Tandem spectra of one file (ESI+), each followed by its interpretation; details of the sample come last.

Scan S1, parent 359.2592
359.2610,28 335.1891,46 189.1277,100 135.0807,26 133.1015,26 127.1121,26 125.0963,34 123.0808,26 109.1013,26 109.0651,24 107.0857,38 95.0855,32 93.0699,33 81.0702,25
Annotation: Tentative composition C23H35O3+. Estimated probability 0.78. Retention time: 4.8 min.
Peak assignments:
m/z 359.2610 precursor
m/z 189.1277 C13H17O+
m/z 135.0807 C9H11O+
m/z 133.1015 C10H13+
m/z 127.1121 C8H15O+
m/z 125.0963 C8H13O+
m/z 123.0808 C8H11O+
m/z 109.1013 C8H13+
m/z 109.0651 C7H9O+
m/z 107.0857 C8H11+
m/z 95.0855 C7H11+
m/z 93.0699 C7H9+
m/z 81.0702 C6H9+

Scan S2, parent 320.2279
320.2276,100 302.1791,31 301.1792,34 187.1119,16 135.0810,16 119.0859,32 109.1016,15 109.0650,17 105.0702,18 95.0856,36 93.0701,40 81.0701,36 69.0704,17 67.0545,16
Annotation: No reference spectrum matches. No confident formula. By mass alone: 119.0859 C9H11+, 109.1016 C8H13+, 109.0650 C7H9O+, 105.0702 C8H9+, 95.0856 C7H11+, 93.0701 C7H9+, 81.0701 C6H9+, 69.0704 C5H9+, 67.0545 C5H7+. Retention time: 5.2 min.

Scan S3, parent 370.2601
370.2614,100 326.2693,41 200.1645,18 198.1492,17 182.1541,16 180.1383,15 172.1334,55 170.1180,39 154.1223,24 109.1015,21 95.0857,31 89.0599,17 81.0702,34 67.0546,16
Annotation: Tentative composition C20H36NO5+. Estimated probability 0.61. Retention time: 5.4 min.
Peak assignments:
m/z 370.2614 precursor
m/z 326.2693 C19H36NO3+
m/z 200.1645 C11H22NO2+
m/z 198.1492 C11H20NO2+
m/z 182.1541 C11H20NO+
m/z 180.1383 C11H18NO+
m/z 172.1334 C9H18NO2+
m/z 170.1180 C9H16NO2+
m/z 154.1223 C9H16NO+
m/z 109.1015 C8H13+
m/z 95.0857 C7H11+
m/z 81.0702 C6H9+
m/z 67.0546 C5H7+

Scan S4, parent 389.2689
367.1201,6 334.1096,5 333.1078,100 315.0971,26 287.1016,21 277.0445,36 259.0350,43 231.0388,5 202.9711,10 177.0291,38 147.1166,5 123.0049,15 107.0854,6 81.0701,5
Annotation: Ion C24H37O4+, likely [M+H]+ of C24H36O4; structure open. Retention time: 5.5 min.

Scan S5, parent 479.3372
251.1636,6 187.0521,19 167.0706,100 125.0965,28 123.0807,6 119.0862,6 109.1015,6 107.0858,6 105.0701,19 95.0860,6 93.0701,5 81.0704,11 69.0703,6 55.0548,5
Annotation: Tentative composition C28H47O6+. Estimated probability 0.80. Retention time: 5.7 min.
Peak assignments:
m/z 251.1636 C15H23O3+
m/z 167.0706 C9H11O3+
m/z 125.0965 C8H13O+
m/z 123.0807 C8H11O+
m/z 119.0862 C9H11+
m/z 109.1015 C8H13+
m/z 107.0858 C8H11+
m/z 105.0701 C8H9+
m/z 95.0860 C7H11+
m/z 93.0701 C7H9+
m/z 81.0704 C6H9+
m/z 69.0703 C5H9+
m/z 55.0548 C4H7+

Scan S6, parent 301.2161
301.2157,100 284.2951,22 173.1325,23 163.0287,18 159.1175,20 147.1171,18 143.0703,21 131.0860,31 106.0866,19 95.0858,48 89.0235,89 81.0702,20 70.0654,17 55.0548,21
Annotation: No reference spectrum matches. No confident formula. By mass alone: 173.1325 C13H17+, 159.1175 C12H15+, 147.1171 C11H15+, 131.0860 C10H11+, 95.0858 C7H11+, 89.0235 C3H5O3+, 81.0702 C6H9+, 70.0654 C4H8N+, 55.0548 C4H7+. Possible markers: 70.0654 (proline immonium). Retention time: 5.7 min.

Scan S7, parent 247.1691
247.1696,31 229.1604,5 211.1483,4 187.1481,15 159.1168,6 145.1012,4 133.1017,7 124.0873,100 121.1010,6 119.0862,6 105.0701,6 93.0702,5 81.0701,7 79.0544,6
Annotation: Tentative composition C16H23O2+. Retention time: 5.8 min.

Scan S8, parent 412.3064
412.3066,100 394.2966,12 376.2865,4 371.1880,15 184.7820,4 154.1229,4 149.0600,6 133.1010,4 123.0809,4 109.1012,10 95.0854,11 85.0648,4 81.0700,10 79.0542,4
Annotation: Tentative composition C23H42NO5+. A better scan would help confirm this. Estimated probability 0.77. Retention time: 5.9 min.
Peak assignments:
m/z 412.3066 precursor
m/z 394.2966 C23H40NO4+
m/z 376.2865 C23H38NO3+
m/z 154.1229 C9H16NO+
m/z 149.0600 C9H9O2+
m/z 133.1010 C10H13+
m/z 123.0809 C8H11O+
m/z 109.1012 C8H13+
m/z 95.0854 C7H11+
m/z 85.0648 C5H9O+
m/z 81.0700 C6H9+
m/z 79.0542 C6H7+

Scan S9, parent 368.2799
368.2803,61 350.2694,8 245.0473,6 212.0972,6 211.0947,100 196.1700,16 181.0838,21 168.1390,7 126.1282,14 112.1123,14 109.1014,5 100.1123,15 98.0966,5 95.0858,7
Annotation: Tentative composition C21H38NO4+. Retention time: 6.0 min.

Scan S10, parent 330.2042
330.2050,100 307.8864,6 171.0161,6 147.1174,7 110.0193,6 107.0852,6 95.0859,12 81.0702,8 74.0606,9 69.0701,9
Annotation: Tentative composition C18H29NNaO3+. This ion alone may not settle the call. Estimated probability 0.74. Retention time: 6.1 min.
Peak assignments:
m/z 330.2050 precursor
m/z 147.1174 C11H15+
m/z 107.0852 C8H11+
m/z 95.0859 C7H11+
m/z 81.0702 C6H9+
m/z 74.0606 C3H8NO+
m/z 69.0701 C5H9+

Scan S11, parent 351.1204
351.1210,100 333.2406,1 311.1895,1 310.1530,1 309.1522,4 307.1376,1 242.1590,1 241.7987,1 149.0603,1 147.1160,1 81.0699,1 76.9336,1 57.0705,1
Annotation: Ion formula C19H20NaO5+; adduct and structure open. This ion alone may not settle the call. Retention time: 6.1 min.

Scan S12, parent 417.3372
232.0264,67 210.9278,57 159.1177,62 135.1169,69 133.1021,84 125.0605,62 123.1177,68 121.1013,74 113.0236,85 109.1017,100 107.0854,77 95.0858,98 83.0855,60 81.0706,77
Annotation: Ion C27H45O3+, likely [M+H]+ of C27H44O3; structure open. Likely class: Steroids and steroid derivatives. Estimated probability 0.91. Retention time: 6.2 min.
Candidates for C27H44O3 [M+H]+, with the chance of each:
Calcitriol, C=C1C(=CC=C2CCCC3(C)C2CCC3C(C)CCCC(C)(C)O)CC(O)CC1O 30%
C=C1CCC(O)C(O)C1=CC=C1CCCC2(C)C1CCC2C(C)CCCC(C)(C)O 8%
Secalciferol, C=C1CCC(O)CC1=CC=C1CCCC2(C)C1CCC2C(C)CCC(O)C(C)(C)O 7%
C=C1CCC(O)(O)CC1=CC=C1CCCC2(C)C1CCC2C(C)CCCC(C)(C)O 7%
Tacalcitol, C=C1C(=CC=C2CCCC3(C)C2CCC3C(C)CCC(O)C(C)C)CC(O)CC1O 6%
none of these 42%
Peak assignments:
m/z 159.1177 C12H15+
m/z 135.1169 C10H15+
m/z 133.1021 C10H13+
m/z 125.0605 C7H9O2+
m/z 123.1177 C9H15+
m/z 121.1013 C9H13+
m/z 113.0236 C5H5O3+
m/z 109.1017 C8H13+
m/z 107.0854 C8H11+
m/z 95.0858 C7H11+
m/z 83.0855 C6H11+
m/z 81.0706 C6H9+

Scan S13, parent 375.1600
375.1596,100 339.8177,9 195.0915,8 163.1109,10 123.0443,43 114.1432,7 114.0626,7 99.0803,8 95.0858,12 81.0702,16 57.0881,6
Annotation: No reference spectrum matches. No confident formula. By mass alone: 123.0443 C7H7O2+, 95.0858 C7H11+, 81.0702 C6H9+. Retention time: 6.2 min.

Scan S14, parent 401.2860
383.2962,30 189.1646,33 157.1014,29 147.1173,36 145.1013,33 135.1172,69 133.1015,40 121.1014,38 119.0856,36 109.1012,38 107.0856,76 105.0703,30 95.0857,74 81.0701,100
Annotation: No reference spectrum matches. No confident formula. By mass alone: 157.1014 C12H13+, 147.1173 C11H15+, 145.1013 C11H13+, 135.1172 C10H15+, 133.1015 C10H13+, 121.1014 C9H13+, 119.0856 C9H11+, 109.1012 C8H13+, 107.0856 C8H11+, 105.0703 C8H9+, 95.0857 C7H11+, 81.0701 C6H9+. Retention time: 6.3 min.

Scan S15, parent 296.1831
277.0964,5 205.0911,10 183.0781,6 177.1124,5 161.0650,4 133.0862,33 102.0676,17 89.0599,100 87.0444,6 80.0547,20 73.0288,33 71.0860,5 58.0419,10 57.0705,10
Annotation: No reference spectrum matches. No confident formula. By mass alone: 133.0862 C6H13O3+, 89.0599 C4H9O2+, 87.0444 C4H7O2+, 73.0288 C3H5O2+, 71.0860 C5H11+, 57.0705 C4H9+. Possible markers: 133.0862 (polyethylene glycol unit), 89.0599 (polyethylene glycol unit). Retention time: 7.1 min.

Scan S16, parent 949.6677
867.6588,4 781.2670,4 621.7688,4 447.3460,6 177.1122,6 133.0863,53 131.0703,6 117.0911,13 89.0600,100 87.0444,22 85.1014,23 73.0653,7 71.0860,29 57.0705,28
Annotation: Ion C47H97O18+, likely [M+H]+ of C47H96O18; structure open. Estimated probability 0.86. Retention time: 7.1 min.
Candidates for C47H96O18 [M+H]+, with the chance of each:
CCCCCCCCCCCCCOCCOCCOCCOCCOCCOCCOCCOCCOCCOCCOCCOCCOCCOCCOCCOCCOCCO 25%
CC(C)CCCCCCCCCCOCCOCCOCCOCCOCCOCCOCCOCCOCCOCCOCCOCCOCCOCCOCCOCCOCCO 12%
none of these 63%
Peak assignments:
m/z 447.3460 C28H47O4+
m/z 177.1122 C8H17O4+
m/z 133.0863 C6H13O3+
m/z 131.0703 C6H11O3+
m/z 117.0911 C6H13O2+
m/z 89.0600 C4H9O2+
m/z 87.0444 C4H7O2+
m/z 85.1014 C6H13+
m/z 73.0653 C4H9O+
m/z 71.0860 C5H11+
m/z 57.0705 C4H9+

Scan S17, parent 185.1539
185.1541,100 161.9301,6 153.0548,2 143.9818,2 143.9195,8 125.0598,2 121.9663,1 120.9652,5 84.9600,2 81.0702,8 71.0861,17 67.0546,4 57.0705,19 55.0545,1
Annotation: Tentative composition C11H21O2+. The call may need more than this one scan. Estimated probability 0.81. Retention time: 7.4 min.
Candidates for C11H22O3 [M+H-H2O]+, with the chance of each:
2-hydroxyethyl nonanoate, CCCCCCCCC(=O)OCCO 27%
2-hydroxyethyl 2,5-dimethylheptanoate, CCC(C)CCC(C)C(=O)OCCO 5%
none of these 68%
Peak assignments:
m/z 185.1541 precursor
m/z 81.0702 C6H9+
m/z 71.0861 C5H11+
m/z 67.0546 C5H7+
m/z 57.0705 C4H9+
m/z 55.0545 C4H7+

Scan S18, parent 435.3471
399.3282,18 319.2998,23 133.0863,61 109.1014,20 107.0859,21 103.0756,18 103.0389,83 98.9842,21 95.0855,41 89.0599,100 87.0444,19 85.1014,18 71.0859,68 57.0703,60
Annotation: Ion formula C27H47O4+; adduct and structure open. A better scan would help confirm this. Estimated probability 0.92. Retention time: 7.5 min.
Candidates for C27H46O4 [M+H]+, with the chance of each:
cholest-7-en-3beta,5alpha,6alpha,9alpha-tetrol, CC(C)CCCC(C)C1CCC2C3=CC(O)C4(O)CC(O)CCC4(C)C3(O)CCC21C 4%
CC(C)CCCC(C)C1CCC2C3CC(=O)OC4(O)CC(O)CCC4(C)C3CCC12C (in silico) 3%
CC(C)CCCC(C)C1CCC2C3OC(=O)CC4C(O)C(O)CCC4(C)C3CCC12C 3%
none of these 90%
Peak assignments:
m/z 399.3282 C27H43O2+
m/z 319.2998 C22H39O+
m/z 109.1014 C8H13+
m/z 107.0859 C8H11+
m/z 103.0756 C5H11O2+
m/z 103.0389 C4H7O3+
m/z 95.0855 C7H11+
m/z 87.0444 C4H7O2+
m/z 85.1014 C6H13+
m/z 71.0859 C5H11+
m/z 57.0703 C4H9+

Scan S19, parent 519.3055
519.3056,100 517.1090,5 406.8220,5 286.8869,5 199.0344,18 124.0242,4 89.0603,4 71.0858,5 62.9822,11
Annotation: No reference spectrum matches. No confident formula. By mass alone: 89.0603 C4H9O2+, 71.0858 C5H11+. Possible markers: 89.0603 (polyethylene glycol unit). Retention time: 7.6 min.

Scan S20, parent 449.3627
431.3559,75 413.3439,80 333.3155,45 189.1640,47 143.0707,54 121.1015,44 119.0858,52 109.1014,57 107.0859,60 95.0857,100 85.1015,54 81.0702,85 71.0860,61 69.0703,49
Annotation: Ion formula C28H49O4+; adduct and structure open. A better scan would help confirm this. Estimated probability 0.96. Retention time: 7.8 min.
Peak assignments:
m/z 413.3439 C28H45O2+
m/z 333.3155 C23H41O+
m/z 189.1640 C14H21+
m/z 143.0707 C7H11O3+
m/z 121.1015 C9H13+
m/z 119.0858 C9H11+
m/z 109.1014 C8H13+
m/z 107.0859 C8H11+
m/z 95.0857 C7H11+
m/z 85.1015 C6H13+
m/z 81.0702 C6H9+
m/z 71.0860 C5H11+
m/z 69.0703 C5H9+

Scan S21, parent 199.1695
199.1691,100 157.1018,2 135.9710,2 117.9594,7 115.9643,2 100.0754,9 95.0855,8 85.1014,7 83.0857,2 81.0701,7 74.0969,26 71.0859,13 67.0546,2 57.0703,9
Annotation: Ion C12H23O2+, likely [M+H]+ of C12H22O2; structure open. Retention time: 7.8 min.

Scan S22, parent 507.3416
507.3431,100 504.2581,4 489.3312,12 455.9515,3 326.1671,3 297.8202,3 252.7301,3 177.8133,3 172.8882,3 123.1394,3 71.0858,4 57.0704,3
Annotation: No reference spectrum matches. Tentative formulas, best first: C28H47N2O6+, score 0.64. Top candidate: [M+H]+ of C28H46N2O6. Under C28H47N2O6+: peaks explained: 489.3312 C28H45N2O5+, 71.0858 C5H11+, 57.0704 C4H9+. Mass differences fit H2O to 489.3312. Retention time: 8.3 min.

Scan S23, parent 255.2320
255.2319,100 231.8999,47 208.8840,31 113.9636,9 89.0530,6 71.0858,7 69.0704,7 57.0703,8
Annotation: Tentative composition C16H31O2+. The call may need more than this one scan. Retention time: 8.9 min.

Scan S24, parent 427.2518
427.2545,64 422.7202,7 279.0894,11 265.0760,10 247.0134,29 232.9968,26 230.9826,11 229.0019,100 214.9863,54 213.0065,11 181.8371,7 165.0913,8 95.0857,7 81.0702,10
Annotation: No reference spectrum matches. No confident formula. By mass alone: 95.0857 C7H11+, 81.0702 C6H9+. Retention time: 9.1 min.

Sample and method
Source: Homo sapiens
Mass spectrometer: Q Exactive
Study design: Study assesses how swabs used for collecting fecal samples affect LC-MS metabolomics. Swab types S1, S2 and S3 were extracted with water, ethanol or methanol at different concentrations, alongside swab-free blanks and fecal dilution series.
Swab type: S3
Material: feces
Extract: 100% water
Method: C18 RP-UHPLC Q Exactive positive
Study: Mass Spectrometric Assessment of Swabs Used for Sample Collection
Tags: Swab, metabolomics, GNPS, feces
Accession: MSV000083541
